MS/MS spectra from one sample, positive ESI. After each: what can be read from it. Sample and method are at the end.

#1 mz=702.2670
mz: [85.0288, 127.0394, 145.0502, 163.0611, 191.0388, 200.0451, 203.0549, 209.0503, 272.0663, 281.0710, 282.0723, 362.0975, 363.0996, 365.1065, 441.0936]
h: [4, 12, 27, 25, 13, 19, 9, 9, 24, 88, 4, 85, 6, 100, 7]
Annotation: Fragments with one fitting formula: 163.0611 C6H11O5+, 145.0502 C6H9O4+, 127.0394 C6H7O3+. Retention time: 32 s.

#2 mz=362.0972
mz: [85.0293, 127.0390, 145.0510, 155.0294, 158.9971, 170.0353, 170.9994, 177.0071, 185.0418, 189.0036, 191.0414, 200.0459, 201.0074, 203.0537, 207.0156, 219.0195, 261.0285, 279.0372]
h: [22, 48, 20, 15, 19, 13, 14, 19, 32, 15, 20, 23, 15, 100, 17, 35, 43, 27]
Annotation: Fragments with one fitting formula: 85.0293 C4H5O2+. Retention time: 61 s.

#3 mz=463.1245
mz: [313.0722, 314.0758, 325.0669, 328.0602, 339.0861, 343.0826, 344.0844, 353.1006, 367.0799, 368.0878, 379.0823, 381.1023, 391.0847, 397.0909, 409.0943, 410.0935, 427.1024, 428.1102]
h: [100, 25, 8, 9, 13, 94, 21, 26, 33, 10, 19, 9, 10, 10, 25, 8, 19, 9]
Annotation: The ion is C22H23O11+. This scan alone may not settle the call. Confidence 0.96. Retention time: 235 s.
Annotated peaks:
  409.0943: C22H17O8+ (loss of 3 H2O)
  391.0847: C22H15O7+ (loss of H8O4)
  379.0823: C21H15O7+ (loss of CH8O4)
  343.0826: C18H15O7+ (loss of C4H8O4)
  313.0722: C17H13O6+ (loss of C5H10O5)

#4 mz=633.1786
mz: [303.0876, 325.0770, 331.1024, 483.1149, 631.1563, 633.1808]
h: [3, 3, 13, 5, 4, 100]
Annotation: Likely Hesperidin, COc1ccc(C2CC(=O)c3c(O)cc(OC4OC(COC5OC(C)C(O)C(O)C5O)C(O)C(O)C4O)cc3O2)cc1O or a close isomer (C28H34O15, [M+Na]+). Confidence 0.89. Retention time: 246 s.
Possible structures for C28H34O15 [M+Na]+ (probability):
  Hesperidin, COc1ccc(C2CC(=O)c3c(O)cc(OC4OC(COC5OC(C)C(O)C(O)C5O)C(O)C(O)C4O)cc3O2)cc1O: 21%
  Clematin, COc1cc(C2CC(=O)c3c(O)cc(OC4OC(COC5OC(C)C(O)C(O)C5O)C(O)C(O)C4O)cc3O2)ccc1O: 9%
  other: 70%
Annotated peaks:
  633.1808: precursor
  331.1024: C12H20NaO9+
  325.0770: C9H18NaO11+
  303.0876: C16H15O6+

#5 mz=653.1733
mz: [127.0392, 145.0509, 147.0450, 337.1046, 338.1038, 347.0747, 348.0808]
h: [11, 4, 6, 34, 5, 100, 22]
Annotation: The ion is C29H33O17+. Retention time: 252 s.

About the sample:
Source given for the study: food metagenome
MS platform: maXis
This injection: material: beverage; method: C18 reverse phase, positive ESI, maXis Impact HD; extract: ethanol-water
Study: GFOP - Food - Plate1-26;28
Keywords: Food, Global FoodOmics, GFOP, Beverage
